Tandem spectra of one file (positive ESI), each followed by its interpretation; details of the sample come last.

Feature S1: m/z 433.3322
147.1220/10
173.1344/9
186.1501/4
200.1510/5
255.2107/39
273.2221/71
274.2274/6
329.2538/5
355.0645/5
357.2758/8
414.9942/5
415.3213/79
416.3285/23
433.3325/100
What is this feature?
Mass differences fit H2O to 415.3213. Likely formula C27H44O4 ([M+H]+, ion C27H45O4+). Elutes at 5.2 min.
Ranked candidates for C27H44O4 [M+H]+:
  Barbourgenin, CC1C2C(CC3C4CCC5CC(O)CCC5(C)C4CCC32C)OC12CCC(CO)CO2, p=0.09
  CC1C2C(CC3C4CCC5CC(O)CCC5(C)C4CCC32C)OC12CCC(C)(O)CO2, p=0.06
  CC1COC(C2(O)OC3CC4C5CCC6CC(O)CCC6(C)C5CCC4(C)C3C2C)C1, p=0.05
  CC1COC2(OC3CC4C5CCC6CC(O)CCC6(C)C5CCC4(C)C3C2C)C(O)C1, p=0.05
  none of these, p=0.75

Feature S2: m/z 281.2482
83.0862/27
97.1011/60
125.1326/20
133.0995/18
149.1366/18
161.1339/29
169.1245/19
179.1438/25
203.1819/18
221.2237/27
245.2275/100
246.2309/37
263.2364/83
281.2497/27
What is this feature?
Mass differences fit H2O to 263.2364, 2 H2O to 245.2275. Composition C18H33O2+; not identified further. Elutes at 5.1 min.

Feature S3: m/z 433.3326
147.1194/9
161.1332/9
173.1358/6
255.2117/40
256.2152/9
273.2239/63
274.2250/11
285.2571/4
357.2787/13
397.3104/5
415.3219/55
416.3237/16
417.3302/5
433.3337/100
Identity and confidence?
Mass differences fit H2O to 415.3219. Likely formula C27H44O4 ([M+H]+, ion C27H45O4+). A better scan would help confirm this. Elutes at 5.3 min.
Ranked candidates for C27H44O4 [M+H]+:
  CC1COC(C2(O)OC3CC4C5CCC6CC(O)CCC6(C)C5CCC4(C)C3C2C)C1, p=0.09
  Barbourgenin, CC1C2C(CC3C4CCC5CC(O)CCC5(C)C4CCC32C)OC12CCC(CO)CO2, p=0.05
  CC1COC2(OC3CC4C5CCC6CC(O)CCC6(C)C5CCC4(C)C3C2C)C(O)C1, p=0.03
  none of these, p=0.83

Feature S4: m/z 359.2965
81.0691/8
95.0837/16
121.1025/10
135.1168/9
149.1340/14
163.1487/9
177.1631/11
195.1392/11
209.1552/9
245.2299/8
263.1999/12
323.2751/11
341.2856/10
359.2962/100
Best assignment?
Mass differences fit H2O to 341.2856, 2 H2O to 323.2751. Composition C24H39O2+; not identified further. A better scan would help confirm this. Elutes at 5.2 min.

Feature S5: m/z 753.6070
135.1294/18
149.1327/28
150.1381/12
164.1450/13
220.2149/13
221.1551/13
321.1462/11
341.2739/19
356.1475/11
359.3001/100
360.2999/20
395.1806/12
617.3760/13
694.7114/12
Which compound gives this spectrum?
Ion formula probably C48H81O6+. A better scan would help confirm this. Some main peaks are unassigned, so the spectrum may be mixed. Elutes at 5.2 min.

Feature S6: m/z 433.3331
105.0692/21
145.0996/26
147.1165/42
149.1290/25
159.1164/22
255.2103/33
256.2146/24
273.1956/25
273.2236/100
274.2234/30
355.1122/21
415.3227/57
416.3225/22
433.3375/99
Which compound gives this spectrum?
Mass differences fit H2O to 415.3227. Small ions: 159.1164 C12H15+, 147.1165 C11H15+, 105.0692 C8H9+. No confident formula. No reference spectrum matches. Elutes at 5.2 min.

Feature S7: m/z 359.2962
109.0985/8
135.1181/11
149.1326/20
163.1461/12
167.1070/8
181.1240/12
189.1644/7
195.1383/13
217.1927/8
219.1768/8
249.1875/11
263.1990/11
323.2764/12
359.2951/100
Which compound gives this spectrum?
Ion formula probably C24H39O2+. Elutes at 5.2 min.

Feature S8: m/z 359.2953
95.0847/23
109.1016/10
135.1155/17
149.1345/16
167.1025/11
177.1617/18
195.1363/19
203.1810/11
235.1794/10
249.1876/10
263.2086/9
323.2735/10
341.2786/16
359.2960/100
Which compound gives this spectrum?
Mass differences fit 2 H2O to 323.2735. Composition C24H39O2+; not identified further. A better scan would help confirm this. Elutes at 5.2 min.
